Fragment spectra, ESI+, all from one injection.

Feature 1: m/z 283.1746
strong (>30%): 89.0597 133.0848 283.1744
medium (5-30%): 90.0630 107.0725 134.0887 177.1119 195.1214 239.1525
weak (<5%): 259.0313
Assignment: [M+H]+ of C12H26O7; best candidate, uncertain: Hexaethylene glycol, OCCOCCOCCOCCOCCOCCO. A better scan would help confirm this. Retention time: 1.8 min.
Candidates for C12H26O7 [M+H]+, with the chance of each: Hexaethylene glycol, OCCOCCOCCOCCOCCOCCO, p=54%; other, p=46%
Peak formulas, by exact mass: m/z 89.0597 C4H9O2+ loss of C8H18O5; m/z 133.0848 C6H13O3+ loss of C6H14O4; m/z 177.1119 C8H17O4+ loss of C4H10O3; m/z 283.1744 precursor

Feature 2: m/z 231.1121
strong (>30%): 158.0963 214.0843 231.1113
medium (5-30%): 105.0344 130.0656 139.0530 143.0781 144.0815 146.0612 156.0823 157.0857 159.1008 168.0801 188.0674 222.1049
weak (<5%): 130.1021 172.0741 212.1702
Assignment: C13H15N2O2+; most likely C13H14N2O2 as [M+H]+. No structure assigned. A better scan would help confirm this. Retention time: 1.7 min.
Candidates for C13H14N2O2 [M+H]+, with the chance of each: Tetrahydroharman-3-carboxylic acid, CC1NC(C(=O)O)Cc2c1[nH]c1ccccc21, p=19%; other, p=81%
Peak formulas, by exact mass: m/z 130.0656 C9H8N+ loss of C4H7NO2; m/z 144.0815 C10H10N+ loss of C3H5NO2; m/z 158.0963 C11H12N+ loss of C2H3NO2; m/z 168.0801 C12H10N+ loss of CH5NO2; m/z 231.1113 precursor

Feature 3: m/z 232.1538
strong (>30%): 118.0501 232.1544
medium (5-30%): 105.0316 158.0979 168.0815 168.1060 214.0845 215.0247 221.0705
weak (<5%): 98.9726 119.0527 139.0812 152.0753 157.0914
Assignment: Best ion formula, uncertain: C11H22NO4+. Retention time: 1.9 min.
Peak formulas, by exact mass: m/z 118.0501 C4H8NO3+ loss of C7H14O; m/z 232.1544 precursor

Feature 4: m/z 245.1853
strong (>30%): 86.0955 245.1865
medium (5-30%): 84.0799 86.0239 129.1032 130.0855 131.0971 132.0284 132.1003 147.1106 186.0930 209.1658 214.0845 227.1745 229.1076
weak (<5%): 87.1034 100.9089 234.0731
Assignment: C12H25N2O3+; most likely C12H24N2O3 as [M+H]+. No structure assigned. Retention time: 1.7 min.

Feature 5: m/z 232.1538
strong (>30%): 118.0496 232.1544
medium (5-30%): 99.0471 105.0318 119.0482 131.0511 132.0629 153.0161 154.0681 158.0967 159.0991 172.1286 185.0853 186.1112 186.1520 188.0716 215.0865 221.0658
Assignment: Best ion formula, uncertain: C11H22NO4+. Retention time: 1.9 min.
Peak formulas, by exact mass: m/z 118.0496 C4H8NO3+ loss of C7H14O; m/z 119.0482 C8H7O+ loss of C3H15NO3; m/z 232.1544 precursor

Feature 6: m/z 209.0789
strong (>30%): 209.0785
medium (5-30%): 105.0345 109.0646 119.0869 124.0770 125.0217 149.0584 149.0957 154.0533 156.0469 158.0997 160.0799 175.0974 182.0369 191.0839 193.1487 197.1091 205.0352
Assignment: Best ion formula, uncertain: C9H14NaO4+. A better scan would help confirm this. Retention time: 2.0 min.

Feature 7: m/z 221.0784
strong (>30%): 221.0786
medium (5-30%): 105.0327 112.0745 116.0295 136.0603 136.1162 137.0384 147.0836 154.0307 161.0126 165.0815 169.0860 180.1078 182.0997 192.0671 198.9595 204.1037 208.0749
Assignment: Best ion formula, uncertain: C10H14NaO4+. A better scan would help confirm this. Retention time: 2.0 min.

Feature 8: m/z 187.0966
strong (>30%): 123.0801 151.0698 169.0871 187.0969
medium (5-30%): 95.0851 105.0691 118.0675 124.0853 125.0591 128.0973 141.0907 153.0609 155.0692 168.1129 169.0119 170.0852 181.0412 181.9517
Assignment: C9H15O4+; most likely C9H14O4 as [M+H]+. No structure assigned. Retention time: 2.0 min.
Peak formulas, by exact mass: m/z 95.0851 C7H11+ loss of C2H4O4; m/z 105.0691 C8H9+ loss of CH6O4; m/z 123.0801 C8H11O+ loss of CH2O2 + H2O; m/z 125.0591 C7H9O2+ loss of C2H6O2; m/z 141.0907 C8H13O2+ loss of CH2O2; m/z 155.0692 C8H11O3+ loss of CH4O; m/z 187.0969 precursor

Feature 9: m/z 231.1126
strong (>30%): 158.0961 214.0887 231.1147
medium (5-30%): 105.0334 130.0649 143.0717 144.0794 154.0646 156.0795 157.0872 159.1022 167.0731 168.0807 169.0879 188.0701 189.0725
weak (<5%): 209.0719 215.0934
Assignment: Low-mass fragments fit 158.0961 C11H12N+, 130.0649 C9H8N+. Possible markers: 130.0649 (indole methylene). Retention time: 1.8 min.

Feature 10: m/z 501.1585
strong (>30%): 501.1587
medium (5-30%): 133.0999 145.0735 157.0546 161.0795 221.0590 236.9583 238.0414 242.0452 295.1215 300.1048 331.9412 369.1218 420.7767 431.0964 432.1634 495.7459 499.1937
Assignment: Best ion formula, uncertain: C20H30NaO13+. A better scan would help confirm this. Retention time: 1.9 min.

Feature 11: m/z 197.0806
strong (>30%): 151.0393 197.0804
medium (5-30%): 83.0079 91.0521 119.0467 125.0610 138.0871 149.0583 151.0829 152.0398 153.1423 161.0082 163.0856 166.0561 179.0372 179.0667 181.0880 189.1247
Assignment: C10H13O4+; most likely C10H12O4 as [M+H]+. No structure assigned. Retention time: 2.0 min.

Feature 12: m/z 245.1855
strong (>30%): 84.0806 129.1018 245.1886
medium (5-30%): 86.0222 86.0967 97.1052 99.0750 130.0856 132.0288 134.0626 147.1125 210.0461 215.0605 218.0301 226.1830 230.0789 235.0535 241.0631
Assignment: Low-mass fragments fit 147.1125 C6H15N2O2+, 86.0967 C5H12N+, 84.0806 C5H10N+. Possible markers: 86.0967 (leucine or isoleucine immonium), 84.0806 (lysine or pipecolate immonium). Retention time: 1.7 min.

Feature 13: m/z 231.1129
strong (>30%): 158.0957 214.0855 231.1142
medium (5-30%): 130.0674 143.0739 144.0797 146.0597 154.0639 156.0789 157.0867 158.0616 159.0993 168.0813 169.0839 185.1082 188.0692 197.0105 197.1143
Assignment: Mass differences fit NH3 to 214.0855. Formula candidates: C13H15N2O2+ (score 0.87, explains 33%). The first would be C13H14N2O2 as [M+H]+. Assuming C13H15N2O2+: fragment formulas: 214.0855 C13H12NO2+, 168.0813 C12H10N+, 158.0957 C11H12N+, 146.0597 C9H8NO+, 144.0797 C10H10N+. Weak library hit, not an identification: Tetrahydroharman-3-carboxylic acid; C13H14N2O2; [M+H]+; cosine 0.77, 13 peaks. Retention time: 1.8 min.

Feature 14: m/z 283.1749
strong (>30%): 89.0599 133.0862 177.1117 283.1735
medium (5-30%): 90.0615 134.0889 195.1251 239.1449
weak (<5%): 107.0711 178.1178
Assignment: [M+H]+ of C12H26O7; best candidate, uncertain: Hexaethylene glycol, OCCOCCOCCOCCOCCOCCO. A better scan would help confirm this. Retention time: 1.8 min.
Candidates for C12H26O7 [M+H]+, with the chance of each: Hexaethylene glycol, OCCOCCOCCOCCOCCOCCO, p=54%; other, p=46%
Peak formulas, by exact mass: m/z 89.0599 C4H9O2+ loss of C8H18O5; m/z 107.0711 C4H11O3+ loss of C8H16O4; m/z 133.0862 C6H13O3+ loss of C6H14O4; m/z 177.1117 C8H17O4+ loss of C4H10O3; m/z 283.1735 precursor

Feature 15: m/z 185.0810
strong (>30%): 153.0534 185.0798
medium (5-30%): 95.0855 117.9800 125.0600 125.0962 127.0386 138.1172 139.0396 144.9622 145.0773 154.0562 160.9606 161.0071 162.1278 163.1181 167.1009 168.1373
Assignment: C9H13O4+; most likely C9H12O4 as [M+H]+. No structure assigned. Retention time: 1.9 min.

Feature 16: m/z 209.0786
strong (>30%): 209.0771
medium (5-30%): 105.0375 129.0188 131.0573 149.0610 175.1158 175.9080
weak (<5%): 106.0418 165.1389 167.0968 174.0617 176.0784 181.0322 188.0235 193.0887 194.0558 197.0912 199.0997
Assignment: Best ion formula, uncertain: C9H14NaO4+. A better scan would help confirm this. Retention time: 2.0 min.

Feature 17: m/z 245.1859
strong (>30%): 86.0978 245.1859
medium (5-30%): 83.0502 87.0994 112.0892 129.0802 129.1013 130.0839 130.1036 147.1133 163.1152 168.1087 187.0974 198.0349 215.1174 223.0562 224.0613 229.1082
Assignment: Best ion formula, uncertain: C12H25N2O3+. Retention time: 1.7 min.

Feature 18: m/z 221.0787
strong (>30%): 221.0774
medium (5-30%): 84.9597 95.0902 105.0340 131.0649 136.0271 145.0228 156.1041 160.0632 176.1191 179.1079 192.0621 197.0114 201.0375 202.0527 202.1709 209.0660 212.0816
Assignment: Best ion formula, uncertain: C10H14NaO4+. A better scan would help confirm this. Retention time: 1.9 min.

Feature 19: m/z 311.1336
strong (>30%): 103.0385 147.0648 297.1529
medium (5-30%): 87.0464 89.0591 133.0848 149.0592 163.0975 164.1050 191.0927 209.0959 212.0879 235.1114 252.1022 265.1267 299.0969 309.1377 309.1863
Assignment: Best ion formula, uncertain: C12H23O9+. Retention time: 1.8 min.
Candidates for C12H22O9 [M+H]+, with the chance of each: OCC1OC(OC2CC(O)C(O)C(CO)O2)CC(O)C1O, p=6%; COC(=O)OCCOCCOCCOCCOC(=O)OC, p=4%; other, p=90%
Peak formulas, by exact mass: m/z 89.0591 C4H9O2+; m/z 103.0385 C4H7O3+; m/z 133.0848 C6H13O3+ loss of C6H10O6; m/z 147.0648 C6H11O4+ loss of C6H12O5; m/z 149.0592 C9H9O2+ loss of C3H14O7; m/z 265.1267 C11H21O7+ loss of CH2O2

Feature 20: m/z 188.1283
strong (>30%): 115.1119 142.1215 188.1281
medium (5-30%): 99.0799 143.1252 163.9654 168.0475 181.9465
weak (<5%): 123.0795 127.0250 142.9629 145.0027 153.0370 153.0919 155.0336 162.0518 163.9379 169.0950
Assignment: C9H18NO3+; most likely C9H17NO3 as [M+H]+. No structure assigned. A better scan would help confirm this. Retention time: 1.7 min.
Peak formulas, by exact mass: m/z 99.0799 C6H11O+ loss of C3H7NO2; m/z 115.1119 C7H15O+ loss of C2H3NO2; m/z 123.0795 C8H11O+ loss of CH7NO2; m/z 142.1215 C8H16NO+ loss of CH2O2; m/z 188.1281 precursor

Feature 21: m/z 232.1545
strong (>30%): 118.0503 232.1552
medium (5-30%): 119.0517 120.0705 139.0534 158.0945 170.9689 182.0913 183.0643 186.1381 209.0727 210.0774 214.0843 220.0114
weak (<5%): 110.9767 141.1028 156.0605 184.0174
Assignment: Best ion formula, uncertain: C11H22NO4+. Retention time: 1.9 min.
Peak formulas, by exact mass: m/z 118.0503 C4H8NO3+ loss of C7H14O; m/z 232.1552 precursor

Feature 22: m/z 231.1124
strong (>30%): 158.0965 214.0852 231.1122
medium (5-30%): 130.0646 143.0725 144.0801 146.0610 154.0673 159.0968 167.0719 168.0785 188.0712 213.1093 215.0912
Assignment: [M+H]+ of C13H14N2O2; best candidate, uncertain: Tetrahydroharman-3-carboxylic acid, CC1NC(C(=O)O)Cc2c1[nH]c1ccccc21. Likely class: Harmala alkaloids. Retention time: 1.8 min.
Candidates for C13H14N2O2 [M+H]+, with the chance of each: Tetrahydroharman-3-carboxylic acid, CC1NC(C(=O)O)Cc2c1[nH]c1ccccc21, p=70%; CC1c2c([nH]c3ccccc23)CNC1C(=O)O, p=4%; other, p=26%
Peak formulas, by exact mass: m/z 130.0646 C9H8N+ loss of C4H7NO2; m/z 143.0725 C10H9N+•; m/z 144.0801 C10H10N+ loss of C3H5NO2; m/z 158.0965 C11H12N+ loss of C2H3NO2; m/z 188.0712 C11H10NO2+ loss of C2H5N; m/z 214.0852 C13H12NO2+ loss of NH3; m/z 231.1122 precursor

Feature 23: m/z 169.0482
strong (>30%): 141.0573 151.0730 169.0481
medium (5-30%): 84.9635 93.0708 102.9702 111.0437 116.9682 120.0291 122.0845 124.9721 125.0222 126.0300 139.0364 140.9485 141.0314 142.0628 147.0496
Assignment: Mass differences fit CH2O to 139.0364. Low-mass fragments fit 111.0437 C6H7O2+. Retention time: 1.7 min.

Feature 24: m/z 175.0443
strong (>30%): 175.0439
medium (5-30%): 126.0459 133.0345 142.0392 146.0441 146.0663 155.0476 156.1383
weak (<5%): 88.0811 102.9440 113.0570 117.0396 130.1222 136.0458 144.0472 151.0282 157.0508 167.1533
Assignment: Mass differences fit C2H2O to 133.0345. Retention time: 1.9 min.

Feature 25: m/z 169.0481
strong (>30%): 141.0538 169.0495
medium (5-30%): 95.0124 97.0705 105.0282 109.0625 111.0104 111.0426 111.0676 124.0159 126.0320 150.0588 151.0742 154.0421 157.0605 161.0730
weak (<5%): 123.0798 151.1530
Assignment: Mass differences fit CO to 141.0538. Low-mass fragments fit 95.0124 C5H3O2+. Retention time: 1.7 min.

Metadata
Source: Homo sapiens
Mass spectrometer: maXis
Material: feces
Data set: Danone fermentation study
Keywords: fecal, fermentation, fermented foods
